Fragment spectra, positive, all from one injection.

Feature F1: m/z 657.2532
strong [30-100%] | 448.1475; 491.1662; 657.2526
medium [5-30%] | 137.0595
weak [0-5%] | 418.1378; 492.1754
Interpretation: Likely formula C33H38N4O9 ([M+Na]+, ion C33H38N4NaO9+). Likely class: Tetrapyrroles and derivatives. This ion alone may not settle the call. Eluted at 286 s.
Peak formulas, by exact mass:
- m/z 137.0595 C8H9O2+
- m/z 418.1378 C21H21N3NaO5+
- m/z 448.1475 C22H23N3NaO6+
- m/z 491.1662 C24H26N3NaO7+•
- m/z 492.1754 C24H27N3NaO7+
- m/z 657.2526 precursor

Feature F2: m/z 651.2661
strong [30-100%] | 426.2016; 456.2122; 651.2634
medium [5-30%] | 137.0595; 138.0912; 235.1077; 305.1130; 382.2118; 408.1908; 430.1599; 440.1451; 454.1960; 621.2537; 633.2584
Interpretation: Best ion formula, uncertain: C33H39N4O10+. A better scan would help confirm this. Eluted at 286 s.
Peak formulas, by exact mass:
- m/z 137.0595 C8H9O2+
- m/z 138.0912 C8H12NO+
- m/z 235.1077 C12H15N2O3+
- m/z 305.1130 C15H17N2O5+
- m/z 408.1908 C20H28N2O7+•
- m/z 440.1451 C22H22N3O7+
- m/z 456.2122 C21H32N2O9+•
- m/z 651.2634 precursor

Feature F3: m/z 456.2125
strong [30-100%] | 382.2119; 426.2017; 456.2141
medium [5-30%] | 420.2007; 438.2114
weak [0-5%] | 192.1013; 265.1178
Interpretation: The ion is C24H30N3O6+. A better scan would help confirm this. Eluted at 287 s.
Peak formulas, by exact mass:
- m/z 192.1013 C11H14NO2+
- m/z 265.1178 C13H17N2O4+
- m/z 426.2017 C23H28N3O5+ (loss of CH2O)
- m/z 456.2141 precursor

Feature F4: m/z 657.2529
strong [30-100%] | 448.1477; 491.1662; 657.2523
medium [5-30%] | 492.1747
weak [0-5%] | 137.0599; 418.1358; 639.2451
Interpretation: Best ion formula, uncertain: C32H42NaO13+. A better scan would help confirm this. Eluted at 287 s.

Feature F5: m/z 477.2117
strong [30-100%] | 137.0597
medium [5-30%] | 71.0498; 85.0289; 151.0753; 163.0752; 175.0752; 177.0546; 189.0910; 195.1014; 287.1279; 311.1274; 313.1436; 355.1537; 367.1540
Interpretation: Likely formula C25H32O9 ([M+H]+, ion C25H33O9+). Eluted at 288 s.
Peak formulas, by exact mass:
- m/z 71.0498 C4H7O+
- m/z 85.0289 C4H5O2+
- m/z 137.0597 C8H9O2+
- m/z 151.0753 C9H11O2+
- m/z 163.0752 C10H11O2+
- m/z 175.0752 C11H11O2+
- m/z 177.0546 C10H9O3+
- m/z 189.0910 C12H13O2+
- m/z 195.1014 C11H15O3+
- m/z 287.1279 C17H19O4+
- m/z 311.1274 C19H19O4+
- m/z 313.1436 C19H21O4+
- m/z 355.1537 C21H23O5+
- m/z 367.1540 C22H23O5+

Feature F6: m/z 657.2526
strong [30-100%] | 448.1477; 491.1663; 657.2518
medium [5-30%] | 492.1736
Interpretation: Best ion formula, uncertain: C32H42NaO13+. A better scan would help confirm this. Eluted at 289 s.

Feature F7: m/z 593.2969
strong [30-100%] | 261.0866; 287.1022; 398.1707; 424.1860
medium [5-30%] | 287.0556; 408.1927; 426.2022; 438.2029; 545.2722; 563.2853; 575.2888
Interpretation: Best ion formula, uncertain: C32H41N4O7+. Eluted at 289 s.
Peak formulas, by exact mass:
- m/z 261.0866 C13H13N2O4+
- m/z 287.0556 C15H11O6+
- m/z 287.1022 C15H15N2O4+
- m/z 398.1707 C21H24N3O5+
- m/z 408.1927 C23H26N3O4+
- m/z 426.2022 C23H28N3O5+
- m/z 438.2029 C24H28N3O5+
- m/z 575.2888 C32H39N4O6+ (loss of H2O)

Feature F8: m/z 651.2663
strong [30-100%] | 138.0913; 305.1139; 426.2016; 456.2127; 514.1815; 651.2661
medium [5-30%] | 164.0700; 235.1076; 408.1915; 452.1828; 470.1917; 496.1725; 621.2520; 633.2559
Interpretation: Best ion formula, uncertain: C33H39N4O10+. A better scan would help confirm this. Eluted at 290 s.
Peak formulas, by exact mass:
- m/z 138.0913 C8H12NO+
- m/z 164.0700 C9H10NO2+
- m/z 235.1076 C12H15N2O3+
- m/z 305.1139 C15H17N2O5+
- m/z 408.1915 C23H26N3O4+
- m/z 426.2016 C20H30N2O8+•
- m/z 452.1828 C24H26N3O6+
- m/z 456.2127 C24H30N3O6+
- m/z 470.1917 C24H28N3O7+
- m/z 496.1725 C25H26N3O8+
- m/z 514.1815 C25H28N3O9+
- m/z 633.2559 C33H37N4O9+ (loss of H2O)
- m/z 651.2661 precursor

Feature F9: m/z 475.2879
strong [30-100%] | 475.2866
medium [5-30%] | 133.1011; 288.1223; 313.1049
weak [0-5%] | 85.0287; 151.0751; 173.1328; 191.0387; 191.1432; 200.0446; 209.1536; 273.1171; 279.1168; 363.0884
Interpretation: Low-mass fragments fit 173.1328 C13H17+, 133.1011 C10H13+, 85.0287 C4H5O2+. Formula: undetermined. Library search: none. Eluted at 291 s.

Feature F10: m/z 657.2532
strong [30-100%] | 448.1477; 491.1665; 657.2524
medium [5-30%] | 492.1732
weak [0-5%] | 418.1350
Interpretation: Best ion formula, uncertain: C32H42NaO13+. A better scan would help confirm this. Eluted at 291 s.

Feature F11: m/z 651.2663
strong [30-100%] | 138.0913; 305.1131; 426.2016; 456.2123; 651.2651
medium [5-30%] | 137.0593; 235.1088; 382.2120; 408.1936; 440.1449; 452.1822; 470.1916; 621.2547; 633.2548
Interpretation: Best ion formula, uncertain: C33H39N4O10+. A better scan would help confirm this. Eluted at 292 s.
Peak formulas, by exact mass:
- m/z 137.0593 C8H9O2+
- m/z 138.0913 C8H12NO+
- m/z 235.1088 C12H15N2O3+
- m/z 305.1131 C15H17N2O5+
- m/z 382.2120 C22H28N3O3+
- m/z 440.1449 C22H22N3O7+
- m/z 452.1822 C24H26N3O6+
- m/z 456.2123 C24H30N3O6+
- m/z 470.1916 C24H28N3O7+
- m/z 621.2547 C32H37N4O9+ (loss of CH2O)
- m/z 633.2548 C33H37N4O9+ (loss of H2O)
- m/z 651.2651 precursor

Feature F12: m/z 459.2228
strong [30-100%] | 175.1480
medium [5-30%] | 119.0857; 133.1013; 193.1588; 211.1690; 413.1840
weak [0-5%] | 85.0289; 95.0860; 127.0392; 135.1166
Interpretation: Likely formula C22H34O10 ([M+H]+, ion C22H35O10+). Eluted at 292 s.
Peak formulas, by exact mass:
- m/z 85.0289 C4H5O2+
- m/z 95.0860 C7H11+
- m/z 119.0857 C9H11+
- m/z 127.0392 C6H7O3+
- m/z 133.1013 C10H13+
- m/z 135.1166 C10H15+
- m/z 175.1480 C13H19+
- m/z 193.1588 C13H21O+
- m/z 211.1690 C13H23O2+

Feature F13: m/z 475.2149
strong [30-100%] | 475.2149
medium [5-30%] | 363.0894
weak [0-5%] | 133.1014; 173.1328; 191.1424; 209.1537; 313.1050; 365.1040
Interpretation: Best ion formula, uncertain: C20H36NaO11+. Eluted at 293 s.
Peak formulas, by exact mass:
- m/z 133.1014 C10H13+
- m/z 173.1328 C13H17+
- m/z 191.1424 C13H19O+
- m/z 209.1537 C13H21O2+
- m/z 363.0894 C12H20NaO11+
- m/z 475.2149 precursor
Chance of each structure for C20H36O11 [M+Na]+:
- C=CC(CCCCC)OC1OC(COC2OC(CO)C(O)C(O)C2O)C(O)C(O)C1O: 21%
- not listed: 79%

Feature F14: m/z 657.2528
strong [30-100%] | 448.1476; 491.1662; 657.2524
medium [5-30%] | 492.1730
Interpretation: Best ion formula, uncertain: C32H42NaO13+. A better scan would help confirm this. Eluted at 293 s.

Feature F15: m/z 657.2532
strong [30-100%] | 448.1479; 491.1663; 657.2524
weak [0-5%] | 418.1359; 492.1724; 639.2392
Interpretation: Best ion formula, uncertain: C32H42NaO13+. A better scan would help confirm this. Eluted at 294 s.

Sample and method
Source: Ginkgo biloba
Mass spectrometer: Orbitrap Fusion
Setting: botanical garden, adult live plants
Material: leaf
Title: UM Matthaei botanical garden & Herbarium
